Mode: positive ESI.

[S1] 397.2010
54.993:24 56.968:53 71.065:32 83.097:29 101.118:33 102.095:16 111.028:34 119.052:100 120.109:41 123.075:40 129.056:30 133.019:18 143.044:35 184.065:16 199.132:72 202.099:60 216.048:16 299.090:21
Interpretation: Best ion formula, uncertain: C24H29O5+. Much of the strong signal is not assigned to this ion. Observed at 708 s.

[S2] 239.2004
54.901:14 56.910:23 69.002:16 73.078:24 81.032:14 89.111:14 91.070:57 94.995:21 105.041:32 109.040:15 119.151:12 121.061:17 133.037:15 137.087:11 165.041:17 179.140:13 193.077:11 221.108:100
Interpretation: Best ion formula, uncertain: C15H27O2+. Much of the strong signal is not assigned to this ion. Observed at 708 s.

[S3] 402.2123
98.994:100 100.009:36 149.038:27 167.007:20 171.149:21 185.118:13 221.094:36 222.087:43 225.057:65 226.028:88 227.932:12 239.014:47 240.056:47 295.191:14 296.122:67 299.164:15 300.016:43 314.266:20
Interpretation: Reads as siloxane background ion. This scan alone may not settle the call. Observed at 709 s.

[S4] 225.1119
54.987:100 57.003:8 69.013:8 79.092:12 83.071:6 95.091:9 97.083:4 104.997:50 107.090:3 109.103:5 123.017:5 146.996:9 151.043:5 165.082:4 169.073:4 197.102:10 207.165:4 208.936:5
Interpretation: The ion is C12H17O4+. This scan alone may not settle the call. Observed at 709 s.

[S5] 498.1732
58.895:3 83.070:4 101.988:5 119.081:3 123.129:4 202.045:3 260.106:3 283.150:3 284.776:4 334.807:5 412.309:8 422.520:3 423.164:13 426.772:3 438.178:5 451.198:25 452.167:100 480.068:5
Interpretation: Losses from the precursor: CH2O2 to 452.167. Observed at 709 s.

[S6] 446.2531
68.974:3 71.053:6 73.006:4 85.084:6 90.971:4 99.048:4 119.126:48 128.991:4 133.110:100 135.097:13 136.095:8 149.056:20 151.013:3 167.048:4[C12H7O+] 279.158:5[C16H23O4+] 359.011:4 360.971:17 416.301:3
Interpretation: The ion is C25H36NO6+. This scan alone may not settle the call. Observed at 709 s.

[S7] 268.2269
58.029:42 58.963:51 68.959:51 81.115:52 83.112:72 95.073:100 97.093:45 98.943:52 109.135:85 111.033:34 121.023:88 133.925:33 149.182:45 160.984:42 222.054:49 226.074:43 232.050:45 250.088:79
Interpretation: The ion is C16H30NO2+. Much of the strong signal is not assigned to this ion. Observed at 709 s.

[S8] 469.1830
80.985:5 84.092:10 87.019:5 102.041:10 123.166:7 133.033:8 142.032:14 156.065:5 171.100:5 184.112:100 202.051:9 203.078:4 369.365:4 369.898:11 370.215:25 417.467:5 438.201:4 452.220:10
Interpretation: Best ion formula, uncertain: C24H30NaO8+. Another ion of the same compound would help confirm this. Much of the strong signal is not assigned to this ion. Observed at 708 s.

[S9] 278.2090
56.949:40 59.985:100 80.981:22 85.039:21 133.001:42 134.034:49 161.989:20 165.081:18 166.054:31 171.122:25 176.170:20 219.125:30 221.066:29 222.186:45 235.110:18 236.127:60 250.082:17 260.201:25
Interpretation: No annotation. Observed at 708 s.

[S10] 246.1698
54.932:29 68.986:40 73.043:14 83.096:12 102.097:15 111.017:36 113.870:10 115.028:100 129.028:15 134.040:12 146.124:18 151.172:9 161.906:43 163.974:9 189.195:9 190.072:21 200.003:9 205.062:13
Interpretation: Best ion formula, uncertain: C12H24NO4+. Much of the strong signal is not assigned to this ion. Observed at 709 s.

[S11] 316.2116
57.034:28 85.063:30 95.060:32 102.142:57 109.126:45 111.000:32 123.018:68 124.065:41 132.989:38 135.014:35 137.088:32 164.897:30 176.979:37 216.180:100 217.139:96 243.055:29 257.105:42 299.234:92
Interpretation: The ion is C16H30NO5+. This scan alone may not settle the call. Much of the strong signal is not assigned to this ion. Observed at 709 s.

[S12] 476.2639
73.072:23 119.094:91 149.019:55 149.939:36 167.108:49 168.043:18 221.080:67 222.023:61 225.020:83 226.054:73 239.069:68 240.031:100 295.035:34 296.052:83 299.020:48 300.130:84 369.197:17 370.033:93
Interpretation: Reads as siloxane background ion. This scan alone may not settle the call. Observed at 710 s.

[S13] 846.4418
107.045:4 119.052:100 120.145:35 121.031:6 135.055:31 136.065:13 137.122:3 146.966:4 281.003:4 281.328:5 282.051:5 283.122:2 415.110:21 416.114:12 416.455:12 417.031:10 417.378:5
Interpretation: Best ion formula, uncertain: C48H64NO12+. Another ion of the same compound would help confirm this. Much of the strong signal is not assigned to this ion. Observed at 709 s.

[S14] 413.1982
71.067:10 81.063:10 83.054:7 84.990:6 102.022:6 107.090:6 114.995:7 119.050:100[C5H8FO2+] 123.146:7 129.026:5 133.056:78 135.079:14 145.140:5 151.045:4 201.992:9 279.125:9[C13H16FN4O2+] 301.182:7[C17H22FN4+] 395.187:8[C22H24FN4O2+ (loss of H2O)]
Interpretation: Best ion formula, uncertain: C22H26FN4O3+. Observed at 709 s.

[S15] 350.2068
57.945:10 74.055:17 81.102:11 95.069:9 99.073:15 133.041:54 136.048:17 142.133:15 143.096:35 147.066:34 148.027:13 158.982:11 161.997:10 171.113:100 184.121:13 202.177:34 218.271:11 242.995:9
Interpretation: No annotation. Observed at 709 s.

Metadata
Organism: Homo sapiens
Instrument: Orbitrap Eclipse
Run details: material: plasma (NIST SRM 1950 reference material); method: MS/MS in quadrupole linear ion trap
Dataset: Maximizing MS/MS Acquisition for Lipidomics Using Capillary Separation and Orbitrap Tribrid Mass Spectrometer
Keywords: lipidomics, nanoLC, tribrid instrument
Repository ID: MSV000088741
